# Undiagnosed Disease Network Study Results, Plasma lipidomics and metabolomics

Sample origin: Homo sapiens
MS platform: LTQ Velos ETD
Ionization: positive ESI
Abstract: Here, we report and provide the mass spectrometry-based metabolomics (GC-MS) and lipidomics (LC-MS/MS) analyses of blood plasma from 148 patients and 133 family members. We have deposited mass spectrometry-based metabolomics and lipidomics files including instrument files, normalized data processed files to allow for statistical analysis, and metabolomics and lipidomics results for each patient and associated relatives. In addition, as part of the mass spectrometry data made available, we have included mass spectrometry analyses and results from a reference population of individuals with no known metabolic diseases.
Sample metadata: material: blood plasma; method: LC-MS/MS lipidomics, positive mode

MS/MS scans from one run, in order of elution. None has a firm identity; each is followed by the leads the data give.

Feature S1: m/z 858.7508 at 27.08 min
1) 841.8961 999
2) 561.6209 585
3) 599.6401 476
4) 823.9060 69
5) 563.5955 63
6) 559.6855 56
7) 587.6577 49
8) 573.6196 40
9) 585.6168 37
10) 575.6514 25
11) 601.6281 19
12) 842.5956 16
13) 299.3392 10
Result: Best ion formula, uncertain: C54H100NO6+.

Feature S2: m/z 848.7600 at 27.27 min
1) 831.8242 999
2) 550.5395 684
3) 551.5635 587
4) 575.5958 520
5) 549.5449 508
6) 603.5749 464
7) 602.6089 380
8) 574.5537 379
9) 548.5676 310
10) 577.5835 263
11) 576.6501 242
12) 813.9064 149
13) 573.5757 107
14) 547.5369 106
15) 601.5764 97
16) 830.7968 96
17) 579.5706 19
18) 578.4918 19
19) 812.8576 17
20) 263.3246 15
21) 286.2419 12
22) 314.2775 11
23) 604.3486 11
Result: Best ion formula, uncertain: C53H100NO6+. The selected precursor is its M+2 isotope peak.

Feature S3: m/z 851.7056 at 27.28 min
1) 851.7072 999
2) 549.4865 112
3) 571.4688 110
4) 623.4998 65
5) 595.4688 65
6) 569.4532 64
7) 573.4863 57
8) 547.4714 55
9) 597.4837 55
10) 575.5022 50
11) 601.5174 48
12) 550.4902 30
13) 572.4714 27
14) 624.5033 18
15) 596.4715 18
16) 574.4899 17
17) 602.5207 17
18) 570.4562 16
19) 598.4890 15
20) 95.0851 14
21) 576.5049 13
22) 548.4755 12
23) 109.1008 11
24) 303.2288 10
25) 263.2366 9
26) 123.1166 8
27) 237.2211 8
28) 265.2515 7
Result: Best ion formula, uncertain: C53H96NaO6+.
Assigned peaks: 95.0851 C7H11+ | 109.1008 C8H13+ | 123.1166 C9H15+ | 237.2211 C16H29O+ | 263.2366 C18H31O+ | 265.2515 C18H33O+ | 303.2288 C18H32NaO2+ | 547.4714 C35H63O4+ | 549.4865 C35H65O4+ | 573.4863 C37H65O4+ | 575.5022 C37H67O4+ | 595.4688 C37H64NaO4+ | 597.4837 C37H66NaO4+ | 601.5174 C39H69O4+ | 623.4998 C39H68NaO4+ | 851.7072 C53H96NaO6+ precursor

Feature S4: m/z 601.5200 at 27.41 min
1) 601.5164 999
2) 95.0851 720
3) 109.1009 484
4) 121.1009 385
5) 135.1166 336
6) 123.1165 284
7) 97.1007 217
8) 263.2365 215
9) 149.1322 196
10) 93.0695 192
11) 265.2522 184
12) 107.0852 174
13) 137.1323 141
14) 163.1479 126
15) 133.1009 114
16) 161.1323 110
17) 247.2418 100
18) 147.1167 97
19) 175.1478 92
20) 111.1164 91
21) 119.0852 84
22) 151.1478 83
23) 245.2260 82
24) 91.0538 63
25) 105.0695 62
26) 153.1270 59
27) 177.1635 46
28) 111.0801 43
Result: C39H69O4+; most likely C39H70O5 as [M+H-H2O]+. No structure assigned. Confidence 0.85.
Assigned peaks: 91.0538 C7H7+ | 93.0695 C7H9+ | 95.0851 C7H11+ | 97.1007 C7H13+ | 105.0695 C8H9+ | 107.0852 C8H11+ | 109.1009 C8H13+ | 111.0801 C7H11O+ | 111.1164 C8H15+ | 119.0852 C9H11+ | 121.1009 C9H13+ | 123.1165 C9H15+ | 133.1009 C10H13+ | 135.1166 C10H15+ | 137.1323 C10H17+ | 147.1167 C11H15+ | 149.1322 C11H17+ | 151.1478 C11H19+ | 153.1270 C10H17O+ | 161.1323 C12H17+ | 163.1479 C12H19+ | 175.1478 C13H19+ | 177.1635 C13H21+ | 245.2260 C18H29+ | 247.2418 C18H31+ | 263.2365 C18H31O+ | 265.2522 C18H33O+ | 601.5164 C39H69O4+ precursor

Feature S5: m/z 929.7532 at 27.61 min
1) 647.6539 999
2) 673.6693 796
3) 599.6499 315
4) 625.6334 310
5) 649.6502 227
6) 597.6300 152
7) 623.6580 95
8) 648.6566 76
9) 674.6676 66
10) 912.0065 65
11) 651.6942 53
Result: Ion formula C59H102NaO6+; adduct and structure open. A better scan would help confirm this.

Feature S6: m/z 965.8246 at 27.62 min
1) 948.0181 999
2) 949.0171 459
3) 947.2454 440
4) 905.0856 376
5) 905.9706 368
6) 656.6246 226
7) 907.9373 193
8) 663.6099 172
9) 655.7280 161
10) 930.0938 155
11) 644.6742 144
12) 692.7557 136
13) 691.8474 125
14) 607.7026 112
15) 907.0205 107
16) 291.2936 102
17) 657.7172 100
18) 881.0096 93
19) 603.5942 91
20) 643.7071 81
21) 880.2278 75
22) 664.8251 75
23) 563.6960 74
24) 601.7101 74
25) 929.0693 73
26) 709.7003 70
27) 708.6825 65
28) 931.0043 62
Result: Best ion formula, uncertain: C61H109N2O6+. Another ion of the same compound would help confirm this.

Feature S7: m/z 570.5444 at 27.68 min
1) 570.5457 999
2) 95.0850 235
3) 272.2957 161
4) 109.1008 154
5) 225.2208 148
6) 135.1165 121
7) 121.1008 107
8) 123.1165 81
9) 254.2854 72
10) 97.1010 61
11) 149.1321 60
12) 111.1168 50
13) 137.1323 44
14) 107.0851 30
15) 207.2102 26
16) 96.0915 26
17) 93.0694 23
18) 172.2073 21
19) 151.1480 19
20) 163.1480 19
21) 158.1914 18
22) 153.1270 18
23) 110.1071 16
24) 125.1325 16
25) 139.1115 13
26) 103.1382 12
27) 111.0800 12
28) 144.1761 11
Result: Best ion formula, uncertain: C35H72NO4+. A better scan would help confirm this. Confidence 0.57.
Assigned peaks: 93.0694 C7H9+ | 95.0850 C7H11+ | 97.1010 C7H13+ | 107.0851 C8H11+ | 109.1008 C8H13+ | 111.0800 C7H11O+ | 111.1168 C8H15+ | 121.1008 C9H13+ | 123.1165 C9H15+ | 125.1325 C9H17+ | 135.1165 C10H15+ | 137.1323 C10H17+ | 139.1115 C9H15O+ | 149.1321 C11H17+ | 151.1480 C11H19+ | 153.1270 C10H17O+ | 163.1480 C12H19+ | 207.2102 C15H27+ | 225.2208 C15H29O+ | 570.5457 C35H72NO4+ precursor

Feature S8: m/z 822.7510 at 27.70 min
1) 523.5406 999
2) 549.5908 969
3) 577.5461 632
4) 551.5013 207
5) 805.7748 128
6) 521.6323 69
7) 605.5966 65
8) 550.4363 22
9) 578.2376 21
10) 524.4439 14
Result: Best ion formula, uncertain: C51H100NO6+.

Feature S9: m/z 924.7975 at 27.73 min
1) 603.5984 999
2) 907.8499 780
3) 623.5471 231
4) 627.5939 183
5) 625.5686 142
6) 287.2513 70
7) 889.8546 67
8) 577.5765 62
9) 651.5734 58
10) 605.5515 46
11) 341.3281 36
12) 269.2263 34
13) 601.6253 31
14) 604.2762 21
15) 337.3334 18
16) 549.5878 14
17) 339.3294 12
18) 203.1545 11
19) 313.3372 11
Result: Best ion formula, uncertain: C59H106NO6+. A better scan would help confirm this.

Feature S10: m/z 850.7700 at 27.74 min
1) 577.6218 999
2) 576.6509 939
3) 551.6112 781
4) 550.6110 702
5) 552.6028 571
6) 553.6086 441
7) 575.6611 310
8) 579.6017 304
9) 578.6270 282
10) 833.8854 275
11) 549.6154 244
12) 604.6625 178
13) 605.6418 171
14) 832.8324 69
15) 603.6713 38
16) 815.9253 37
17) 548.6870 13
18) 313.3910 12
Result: Best ion formula, uncertain: C53H102NO6+. The selected precursor is its M+2 isotope peak.

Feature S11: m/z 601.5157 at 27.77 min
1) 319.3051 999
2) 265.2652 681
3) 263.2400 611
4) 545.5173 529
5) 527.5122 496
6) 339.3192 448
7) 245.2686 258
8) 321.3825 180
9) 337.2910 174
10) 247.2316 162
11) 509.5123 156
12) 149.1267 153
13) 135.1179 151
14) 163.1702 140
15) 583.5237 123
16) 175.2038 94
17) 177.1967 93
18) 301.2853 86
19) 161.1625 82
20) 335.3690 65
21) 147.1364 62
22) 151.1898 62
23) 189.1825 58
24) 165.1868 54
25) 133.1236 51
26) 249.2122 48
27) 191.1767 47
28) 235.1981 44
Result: Best ion formula, uncertain: C39H69O4+. A better scan would help confirm this. Some main peaks are unassigned, so the spectrum may be mixed.

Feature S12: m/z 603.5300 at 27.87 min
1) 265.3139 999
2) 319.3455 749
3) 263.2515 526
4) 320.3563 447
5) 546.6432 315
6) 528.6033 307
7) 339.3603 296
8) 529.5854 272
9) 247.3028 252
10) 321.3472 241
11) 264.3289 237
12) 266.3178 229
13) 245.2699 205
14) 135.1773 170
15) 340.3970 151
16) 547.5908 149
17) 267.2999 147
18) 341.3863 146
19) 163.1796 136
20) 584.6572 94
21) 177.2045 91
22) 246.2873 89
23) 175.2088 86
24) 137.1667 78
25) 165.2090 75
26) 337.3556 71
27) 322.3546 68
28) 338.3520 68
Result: Ion formula C39H71O4+; adduct and structure open. A better scan would help confirm this.

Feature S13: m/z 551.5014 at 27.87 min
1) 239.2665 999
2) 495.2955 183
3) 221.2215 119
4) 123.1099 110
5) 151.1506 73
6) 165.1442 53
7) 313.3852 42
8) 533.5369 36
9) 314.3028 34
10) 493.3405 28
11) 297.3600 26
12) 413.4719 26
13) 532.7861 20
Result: Ion formula C35H67O4+; adduct and structure open. A better scan would help confirm this.

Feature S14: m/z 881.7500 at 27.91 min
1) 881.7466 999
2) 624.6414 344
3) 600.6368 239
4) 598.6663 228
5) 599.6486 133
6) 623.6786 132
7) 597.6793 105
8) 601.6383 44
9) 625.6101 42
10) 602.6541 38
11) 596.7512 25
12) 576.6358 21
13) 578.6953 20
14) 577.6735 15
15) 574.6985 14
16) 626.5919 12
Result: Best ion formula, uncertain: C55H102NaO6+. A better scan would help confirm this.

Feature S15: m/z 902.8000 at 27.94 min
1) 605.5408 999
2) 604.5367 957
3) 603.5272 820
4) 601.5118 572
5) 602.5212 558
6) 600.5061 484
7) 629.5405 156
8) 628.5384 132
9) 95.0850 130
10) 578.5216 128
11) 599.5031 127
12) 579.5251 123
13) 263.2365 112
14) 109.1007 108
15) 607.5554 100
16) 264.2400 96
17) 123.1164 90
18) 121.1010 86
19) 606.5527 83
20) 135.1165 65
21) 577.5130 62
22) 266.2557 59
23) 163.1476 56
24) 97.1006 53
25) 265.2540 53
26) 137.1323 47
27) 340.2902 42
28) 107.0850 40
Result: Low-mass fragments fit 163.1476 C12H19+, 135.1165 C10H15+, 123.1164 C9H15+, 121.1010 C9H13+, 109.1007 C8H13+, 97.1006 C7H13+, 95.0850 C7H11+. No formula scored well. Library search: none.

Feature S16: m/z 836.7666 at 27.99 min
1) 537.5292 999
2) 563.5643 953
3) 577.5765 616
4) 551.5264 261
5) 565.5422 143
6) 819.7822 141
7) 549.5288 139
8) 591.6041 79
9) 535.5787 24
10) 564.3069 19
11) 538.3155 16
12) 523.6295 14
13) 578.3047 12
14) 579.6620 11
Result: Best ion formula, uncertain: C52H102NO6+. A better scan would help confirm this.

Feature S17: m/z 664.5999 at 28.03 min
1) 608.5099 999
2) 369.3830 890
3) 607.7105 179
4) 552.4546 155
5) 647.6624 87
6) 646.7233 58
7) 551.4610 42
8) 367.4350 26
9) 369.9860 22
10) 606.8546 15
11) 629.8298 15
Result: Reads as inorganic or metal-containing ion. Confidence 0.80.

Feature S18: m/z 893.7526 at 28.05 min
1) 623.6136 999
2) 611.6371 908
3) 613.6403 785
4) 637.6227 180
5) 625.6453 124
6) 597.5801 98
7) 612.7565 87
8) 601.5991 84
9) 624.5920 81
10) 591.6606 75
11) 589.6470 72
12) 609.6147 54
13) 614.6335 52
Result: Ion formula C56H102NaO6+; adduct and structure open. A better scan would help confirm this.

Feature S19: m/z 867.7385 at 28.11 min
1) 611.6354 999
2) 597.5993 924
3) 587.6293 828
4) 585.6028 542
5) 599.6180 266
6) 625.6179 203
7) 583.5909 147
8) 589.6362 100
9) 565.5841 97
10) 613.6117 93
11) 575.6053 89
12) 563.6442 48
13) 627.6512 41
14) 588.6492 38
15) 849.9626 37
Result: Ion formula C54H100NaO6+; adduct and structure open. A better scan would help confirm this.
